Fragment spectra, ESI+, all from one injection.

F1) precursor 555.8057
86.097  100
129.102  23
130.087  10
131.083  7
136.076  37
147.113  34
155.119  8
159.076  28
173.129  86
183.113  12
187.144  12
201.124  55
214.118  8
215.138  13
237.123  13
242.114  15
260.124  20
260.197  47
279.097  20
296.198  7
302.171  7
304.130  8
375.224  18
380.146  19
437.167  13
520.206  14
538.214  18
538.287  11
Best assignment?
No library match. Formula: undetermined. Small ions: 173.129 C8H17N2O2+, 159.076 C6H11N2O3+, 147.113 C6H15N2O2+, 136.076 C8H10NO+, 130.087 C6H12NO2+, 129.102 C6H13N2O+, 86.097 C5H12N+. Possible markers: 136.076 (tyrosine immonium), 86.097 (leucine or isoleucine immonium). RT 3.9 min.

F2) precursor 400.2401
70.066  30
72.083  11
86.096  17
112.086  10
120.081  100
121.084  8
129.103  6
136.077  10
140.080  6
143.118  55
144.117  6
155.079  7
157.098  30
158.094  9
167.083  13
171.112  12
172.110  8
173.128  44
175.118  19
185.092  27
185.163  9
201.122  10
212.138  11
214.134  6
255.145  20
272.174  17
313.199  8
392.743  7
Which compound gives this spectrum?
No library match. Formula: undetermined. Small ions: 143.118 C7H15N2O+, 120.081 C8H10N+, 86.096 C5H12N+, 70.066 C4H8N+. Possible markers: 120.081 (phenylalanine immonium), 86.096 (leucine or isoleucine immonium), 70.066 (proline immonium). RT 3.8 min.

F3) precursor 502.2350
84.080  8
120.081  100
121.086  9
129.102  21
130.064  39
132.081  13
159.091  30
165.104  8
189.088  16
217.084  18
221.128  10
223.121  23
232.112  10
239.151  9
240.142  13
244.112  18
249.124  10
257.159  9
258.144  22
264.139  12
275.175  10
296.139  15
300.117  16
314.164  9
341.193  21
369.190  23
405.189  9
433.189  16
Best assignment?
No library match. Formula: undetermined. Small ions: 159.091 C10H11N2+, 129.102 C6H13N2O+, 120.081 C8H10N+, 84.080 C5H10N+. Possible markers: 159.091 (tryptophan immonium), 120.081 (phenylalanine immonium). RT 3.8 min.

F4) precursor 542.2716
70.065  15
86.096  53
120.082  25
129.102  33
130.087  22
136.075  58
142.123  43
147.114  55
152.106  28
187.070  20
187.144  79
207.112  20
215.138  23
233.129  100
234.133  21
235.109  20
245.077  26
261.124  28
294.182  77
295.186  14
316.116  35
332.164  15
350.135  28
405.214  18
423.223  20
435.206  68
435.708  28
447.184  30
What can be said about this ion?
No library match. Formula: undetermined. Small ions: 142.123 C8H16NO+, 130.087 C6H12NO2+, 129.102 C6H13N2O+, 86.096 C5H12N+, 70.065 C4H8N+. Possible markers: 86.096 (leucine or isoleucine immonium). RT 3.7 min.

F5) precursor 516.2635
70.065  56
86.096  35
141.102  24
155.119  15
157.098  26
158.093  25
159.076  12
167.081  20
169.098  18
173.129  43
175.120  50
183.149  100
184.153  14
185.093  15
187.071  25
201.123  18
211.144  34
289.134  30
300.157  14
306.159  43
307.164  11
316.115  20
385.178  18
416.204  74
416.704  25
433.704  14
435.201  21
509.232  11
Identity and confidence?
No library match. Formula: undetermined. Small ions: 173.129 C8H17N2O2+, 167.081 C8H11N2O2+, 157.098 C7H13N2O2+, 141.102 C7H13N2O+, 86.096 C5H12N+, 70.065 C4H8N+. Possible markers: 86.096 (leucine or isoleucine immonium), 70.065 (proline immonium). RT 3.6 min.

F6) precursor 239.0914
79.057  5
91.051  6
93.071  10
105.072  16
119.050  14 (C8H7O+)
119.085  5 (C9H11+)
129.069  6 (C10H9+)
132.054  5
133.066  17
135.081  7 (C9H11O+)
147.043  5 (C9H7O2+)
147.080  18 (C10H11O+)
148.086  6
149.097  8
151.041  12
161.060  7 (C10H9O2+)
165.055  46 (C9H9O3+)
175.076  22 (C11H11O2+)
178.064  10
179.071  76 (C10H11O3+)
180.073  12
193.085  100 (C11H13O3+)
194.089  6
Which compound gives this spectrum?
Likely formula C12H14O5 ([M+H]+, ion C12H15O5+). Confidence 0.78. RT 3.9 min.
Possible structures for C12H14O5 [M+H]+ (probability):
3-carboxy-4-methyl-5-propylene-2-furanpropanoic acid, CC=Cc1oc(CCC(=O)O)c(C(=O)O)c1C: 22%
3,4-dimethyl-5-carboxyethyl-2-furanacrylic acid, Cc1c(C=CC(=O)O)oc(CCC(=O)O)c1C: 5%
other: 73%

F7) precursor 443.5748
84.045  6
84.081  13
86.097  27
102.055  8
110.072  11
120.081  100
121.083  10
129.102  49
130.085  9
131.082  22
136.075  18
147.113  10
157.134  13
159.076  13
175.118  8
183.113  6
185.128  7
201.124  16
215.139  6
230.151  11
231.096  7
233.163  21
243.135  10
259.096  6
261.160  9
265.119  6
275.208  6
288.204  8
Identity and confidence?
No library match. Formula: undetermined. Small ions: 157.134 C8H17N2O+, 147.113 C6H15N2O2+, 131.082 C5H11N2O2+, 129.102 C6H13N2O+, 120.081 C8H10N+, 102.055 C4H8NO2+, 86.097 C5H12N+, 84.081 C5H10N+, 84.045 C4H6NO+. Possible markers: 120.081 (phenylalanine immonium), 86.097 (leucine or isoleucine immonium). RT 3.9 min.

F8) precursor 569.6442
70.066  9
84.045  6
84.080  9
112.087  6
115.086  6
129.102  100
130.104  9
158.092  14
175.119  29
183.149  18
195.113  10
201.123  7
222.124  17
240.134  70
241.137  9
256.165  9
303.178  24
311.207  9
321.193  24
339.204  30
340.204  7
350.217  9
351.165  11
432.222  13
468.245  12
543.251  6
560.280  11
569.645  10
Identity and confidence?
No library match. Formula: undetermined. Small ions: 158.092 C6H12N3O2+, 129.102 C6H13N2O+, 115.086 C5H11N2O+, 112.087 C5H10N3+, 84.080 C5H10N+, 70.066 C4H8N+. RT 3.6 min.

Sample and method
Organism or sample type: Homo sapiens
Acquired on: maXis
Study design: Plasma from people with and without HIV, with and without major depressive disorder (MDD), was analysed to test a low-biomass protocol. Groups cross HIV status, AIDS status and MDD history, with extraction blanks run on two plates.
Clinical group: HIV+, Current MDD
Material: blood plasma
Mdd onset: Before HIV
Dataset: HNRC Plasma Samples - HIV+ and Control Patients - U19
